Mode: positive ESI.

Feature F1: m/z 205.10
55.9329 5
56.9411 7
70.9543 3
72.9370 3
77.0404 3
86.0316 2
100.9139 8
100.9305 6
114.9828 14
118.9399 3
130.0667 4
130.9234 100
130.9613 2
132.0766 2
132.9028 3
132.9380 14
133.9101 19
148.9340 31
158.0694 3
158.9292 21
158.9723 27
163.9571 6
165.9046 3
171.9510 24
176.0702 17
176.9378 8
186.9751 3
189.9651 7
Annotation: Reads as inorganic or metal-containing ion. Retention 2.6 min.

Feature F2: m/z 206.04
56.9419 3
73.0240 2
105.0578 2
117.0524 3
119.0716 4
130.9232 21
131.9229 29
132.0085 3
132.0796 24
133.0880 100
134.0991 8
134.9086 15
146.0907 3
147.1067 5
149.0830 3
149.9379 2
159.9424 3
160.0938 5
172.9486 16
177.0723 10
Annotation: Reads as inorganic or metal-containing ion. This scan alone may not settle the call. Retention 2.6 min.

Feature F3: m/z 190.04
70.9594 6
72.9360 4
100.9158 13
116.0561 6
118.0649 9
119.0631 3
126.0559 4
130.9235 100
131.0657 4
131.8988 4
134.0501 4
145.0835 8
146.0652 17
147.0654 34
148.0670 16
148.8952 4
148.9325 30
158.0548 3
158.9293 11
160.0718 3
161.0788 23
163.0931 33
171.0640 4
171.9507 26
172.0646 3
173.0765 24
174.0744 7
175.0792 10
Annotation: Reads as inorganic or metal-containing ion. This scan alone may not settle the call. Retention 2.6 min.

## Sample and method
Species: Mus musculus
Mass spectrometer: ABI Sciex 5600 TripleTOF
Sample: genotype: Ahr knockout (Ahr-/-); material: serum; treatment: none (chow diet); chromatography: Reversed phase; ACQUITY UPLC BEH C18 (100 x 2.1mm,1.7um)
Project: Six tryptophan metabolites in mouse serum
